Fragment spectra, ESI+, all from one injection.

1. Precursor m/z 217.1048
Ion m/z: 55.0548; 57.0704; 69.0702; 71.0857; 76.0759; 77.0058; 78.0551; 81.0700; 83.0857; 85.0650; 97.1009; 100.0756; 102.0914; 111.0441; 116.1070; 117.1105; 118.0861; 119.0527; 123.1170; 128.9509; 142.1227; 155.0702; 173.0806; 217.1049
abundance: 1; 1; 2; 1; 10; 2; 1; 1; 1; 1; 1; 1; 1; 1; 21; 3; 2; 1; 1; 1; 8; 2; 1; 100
Best ion formula, uncertain: C9H14N4NaO+. A better scan would help confirm this. It comes off at 0.5 min.

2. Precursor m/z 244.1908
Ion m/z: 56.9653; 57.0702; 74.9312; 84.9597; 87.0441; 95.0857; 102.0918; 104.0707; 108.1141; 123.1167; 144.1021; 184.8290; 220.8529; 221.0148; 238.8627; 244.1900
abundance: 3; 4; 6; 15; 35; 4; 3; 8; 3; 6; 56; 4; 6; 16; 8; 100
Ion C13H26NO3+, likely [M+H]+ of C13H25NO3; structure open. It comes off at 0.5 min.
Possible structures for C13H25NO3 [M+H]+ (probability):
CC(=O)OCCN1C(C)(C)CC(O)CC1(C)C (in silico): 0.09
CC1(C)CC(O)CC(C)(C)N1CCCC(=O)O: 0.03
other: 0.88
Peaks:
244.1900 C13H26NO3+ (precursor)
144.1021 C7H14NO2+
123.1167 C9H15+
104.0707 C4H10NO2+
102.0918 C5H12NO+
95.0857 C7H11+
87.0441 C4H7O2+
57.0702 C4H9+

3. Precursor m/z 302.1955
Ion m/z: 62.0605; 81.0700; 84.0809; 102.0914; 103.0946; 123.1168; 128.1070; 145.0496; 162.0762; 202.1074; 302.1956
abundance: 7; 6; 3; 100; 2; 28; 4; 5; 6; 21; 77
Tentatively CC1(C)CC(OC(=O)CCC(=O)O)CC(C)(C)N1CCO or a related isomer (C15H27NO5, [M+H]+). It comes off at 0.6 min.
Possible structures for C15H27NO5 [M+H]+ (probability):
CC1(C)CC(O)CC(C)(C)N1CCOC(=O)CCC(=O)O: 0.30
CC1(C)CC(OC(=O)CCC(=O)O)CC(C)(C)N1CCO: 0.30
other: 0.40
Peaks:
302.1956 C15H28NO5+ (precursor)
202.1074 C9H16NO4+
162.0762 C6H12NO4+
145.0496 C6H9O4+
123.1168 C9H15+
102.0914 C5H12NO+
81.0700 C6H9+
62.0605 C2H8NO+

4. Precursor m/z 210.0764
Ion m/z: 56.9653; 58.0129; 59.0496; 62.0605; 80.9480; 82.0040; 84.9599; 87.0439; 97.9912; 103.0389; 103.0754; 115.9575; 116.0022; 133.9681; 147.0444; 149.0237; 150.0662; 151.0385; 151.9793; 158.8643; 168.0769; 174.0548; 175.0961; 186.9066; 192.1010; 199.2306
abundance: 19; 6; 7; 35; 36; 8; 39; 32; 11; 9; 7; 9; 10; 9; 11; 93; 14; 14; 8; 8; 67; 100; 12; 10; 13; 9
Best ion formula, uncertain: C10H12NO4+. It comes off at 0.6 min.
Possible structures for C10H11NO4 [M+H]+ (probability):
2-(2-hydroxyethylcarbamoyl)benzoic acid, O=C(O)c1ccccc1C(=O)NCCO: 0.07
Meyeroguilline D, O=C1c2cc(O)cc(O)c2CN1CCO: 0.03
other: 0.90
Peaks:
174.0548 C10H8NO2+
151.0385 C8H7O3+
149.0237 C8H5O3+
147.0444 C9H7O2+
103.0389 C4H7O3+
87.0439 C4H7O2+
62.0605 C2H8NO+
59.0496 C3H7O+

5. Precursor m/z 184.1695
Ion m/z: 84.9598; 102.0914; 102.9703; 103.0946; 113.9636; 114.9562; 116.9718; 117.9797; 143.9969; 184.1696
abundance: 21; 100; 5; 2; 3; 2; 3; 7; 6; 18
Ion C11H22NO+, likely [M+H]+ of C11H21NO; structure open. It comes off at 0.5 min.
Peaks:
184.1696 C11H22NO+ (precursor)
102.0914 C5H12NO+

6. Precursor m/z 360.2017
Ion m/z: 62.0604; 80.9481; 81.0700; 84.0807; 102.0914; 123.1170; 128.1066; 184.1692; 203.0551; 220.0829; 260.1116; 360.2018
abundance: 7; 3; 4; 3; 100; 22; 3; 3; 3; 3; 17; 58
Ion C17H30NO7+, likely [M+H]+ of C17H29NO7; structure open. A better scan would help confirm this. It comes off at 0.7 min.
Possible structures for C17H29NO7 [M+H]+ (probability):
CC1(C)CC(OC(=O)CC(CC(=O)O)C(=O)O)CC(C)(C)N1CCO (in silico): 0.11
other: 0.89
Peaks:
360.2018 C17H30NO7+ (precursor)
260.1116 C11H18NO6+
123.1170 C9H15+
102.0914 C5H12NO+
81.0700 C6H9+
62.0604 C2H8NO+

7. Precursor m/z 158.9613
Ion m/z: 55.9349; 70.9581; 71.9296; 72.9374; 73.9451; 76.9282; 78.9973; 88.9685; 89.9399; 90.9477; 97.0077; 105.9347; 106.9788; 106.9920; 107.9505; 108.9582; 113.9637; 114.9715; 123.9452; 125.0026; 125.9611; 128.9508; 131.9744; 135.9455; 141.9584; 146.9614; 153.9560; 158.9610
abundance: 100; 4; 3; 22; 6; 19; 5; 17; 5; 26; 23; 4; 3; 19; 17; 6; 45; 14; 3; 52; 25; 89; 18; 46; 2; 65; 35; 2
Likely inorganic or metal-containing ion. It comes off at 0.6 min.

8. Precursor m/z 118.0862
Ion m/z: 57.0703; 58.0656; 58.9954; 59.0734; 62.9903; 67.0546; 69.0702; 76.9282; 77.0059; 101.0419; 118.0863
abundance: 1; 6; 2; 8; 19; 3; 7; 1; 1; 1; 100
Composition C5H12NO2+; not identified further. It comes off at 0.6 min.

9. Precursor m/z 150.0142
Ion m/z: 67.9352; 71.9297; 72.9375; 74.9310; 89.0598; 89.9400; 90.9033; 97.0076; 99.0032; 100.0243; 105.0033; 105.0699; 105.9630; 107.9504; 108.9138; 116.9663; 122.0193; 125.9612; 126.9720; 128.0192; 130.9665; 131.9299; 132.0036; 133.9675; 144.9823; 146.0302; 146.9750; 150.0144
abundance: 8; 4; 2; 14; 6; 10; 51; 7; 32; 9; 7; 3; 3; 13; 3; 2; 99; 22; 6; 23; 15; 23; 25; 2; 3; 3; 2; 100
Losses from the precursor: H2O to 132.0036, CO to 122.0193. It comes off at 0.6 min.

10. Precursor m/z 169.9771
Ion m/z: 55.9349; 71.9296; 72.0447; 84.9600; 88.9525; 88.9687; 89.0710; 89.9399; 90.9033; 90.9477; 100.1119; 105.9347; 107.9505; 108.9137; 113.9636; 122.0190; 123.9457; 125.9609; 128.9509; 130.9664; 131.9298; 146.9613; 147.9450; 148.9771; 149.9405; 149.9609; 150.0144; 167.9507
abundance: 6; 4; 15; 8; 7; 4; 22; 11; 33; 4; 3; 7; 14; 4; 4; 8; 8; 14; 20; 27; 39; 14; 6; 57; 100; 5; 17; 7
Likely inorganic or metal-containing ion. It comes off at 0.5 min.

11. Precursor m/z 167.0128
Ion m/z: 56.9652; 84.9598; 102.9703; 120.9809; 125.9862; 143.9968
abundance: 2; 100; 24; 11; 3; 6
Likely inorganic or metal-containing ion. It comes off at 0.6 min.

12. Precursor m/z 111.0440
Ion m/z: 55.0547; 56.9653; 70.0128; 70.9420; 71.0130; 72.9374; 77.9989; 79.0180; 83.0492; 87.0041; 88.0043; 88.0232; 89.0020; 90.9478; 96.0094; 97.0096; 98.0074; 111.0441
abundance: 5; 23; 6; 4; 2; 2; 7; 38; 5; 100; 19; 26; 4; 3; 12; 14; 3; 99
Composition C6H7O2+; not identified further. A better scan would help confirm this. Some main peaks are unassigned, so the spectrum may be mixed. It comes off at 0.6 min.

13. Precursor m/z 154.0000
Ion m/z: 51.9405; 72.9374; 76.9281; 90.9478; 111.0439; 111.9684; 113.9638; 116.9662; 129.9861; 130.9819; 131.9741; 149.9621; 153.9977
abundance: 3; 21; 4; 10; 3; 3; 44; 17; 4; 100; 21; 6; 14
Likely inorganic or metal-containing ion. It comes off at 0.5 min.

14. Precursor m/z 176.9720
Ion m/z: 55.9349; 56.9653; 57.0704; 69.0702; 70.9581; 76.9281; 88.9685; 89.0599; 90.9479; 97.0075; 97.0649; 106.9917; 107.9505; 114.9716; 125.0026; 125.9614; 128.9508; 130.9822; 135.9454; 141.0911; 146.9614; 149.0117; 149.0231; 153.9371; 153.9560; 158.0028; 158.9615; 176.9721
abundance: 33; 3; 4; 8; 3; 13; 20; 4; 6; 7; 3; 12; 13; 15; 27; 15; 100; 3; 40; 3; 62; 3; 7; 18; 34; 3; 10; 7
Likely inorganic or metal-containing ion. It comes off at 0.6 min.

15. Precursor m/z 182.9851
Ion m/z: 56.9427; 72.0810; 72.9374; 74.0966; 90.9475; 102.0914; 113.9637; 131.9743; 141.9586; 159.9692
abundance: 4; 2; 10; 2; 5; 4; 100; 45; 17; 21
Likely inorganic or metal-containing ion. It comes off at 0.5 min.

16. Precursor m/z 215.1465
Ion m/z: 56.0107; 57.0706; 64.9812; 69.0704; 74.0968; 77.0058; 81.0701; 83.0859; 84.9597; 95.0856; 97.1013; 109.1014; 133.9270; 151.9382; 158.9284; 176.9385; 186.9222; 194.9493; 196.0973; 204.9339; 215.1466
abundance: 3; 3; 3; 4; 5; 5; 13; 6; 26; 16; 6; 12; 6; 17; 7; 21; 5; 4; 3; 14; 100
Best ion formula, uncertain: C12H23OS+. The call may need more than this one scan. It comes off at 0.6 min.

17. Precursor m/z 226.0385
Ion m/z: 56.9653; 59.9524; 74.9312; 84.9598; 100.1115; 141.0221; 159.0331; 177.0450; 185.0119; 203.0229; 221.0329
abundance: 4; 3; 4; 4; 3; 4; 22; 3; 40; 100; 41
Probably not a sample metabolite as such: calcium adduct ion, CaC8H12NO4+. It comes off at 0.7 min.

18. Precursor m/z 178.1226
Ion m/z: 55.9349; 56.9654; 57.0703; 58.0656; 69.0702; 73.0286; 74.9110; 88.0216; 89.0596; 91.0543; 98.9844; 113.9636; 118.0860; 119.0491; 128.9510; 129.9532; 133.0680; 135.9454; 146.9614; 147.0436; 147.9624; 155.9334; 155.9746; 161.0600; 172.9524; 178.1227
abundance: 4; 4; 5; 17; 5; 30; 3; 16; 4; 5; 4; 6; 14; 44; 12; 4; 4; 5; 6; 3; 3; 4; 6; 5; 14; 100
Best ion formula, uncertain: C11H16NO+. It comes off at 0.6 min.

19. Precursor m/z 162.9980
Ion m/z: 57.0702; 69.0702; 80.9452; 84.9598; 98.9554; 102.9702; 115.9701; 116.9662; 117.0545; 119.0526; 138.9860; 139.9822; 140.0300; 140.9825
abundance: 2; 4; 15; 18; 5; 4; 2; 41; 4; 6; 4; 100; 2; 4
Likely inorganic or metal-containing ion. A better scan would help confirm this. It comes off at 0.6 min.

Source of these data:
Source given for the study: environmental samples
MS platform: Q Exactive
Preparation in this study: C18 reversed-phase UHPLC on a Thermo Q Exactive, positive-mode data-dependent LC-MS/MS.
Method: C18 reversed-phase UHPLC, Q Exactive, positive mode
Data set: EMP 500 Metabolomics
Tags: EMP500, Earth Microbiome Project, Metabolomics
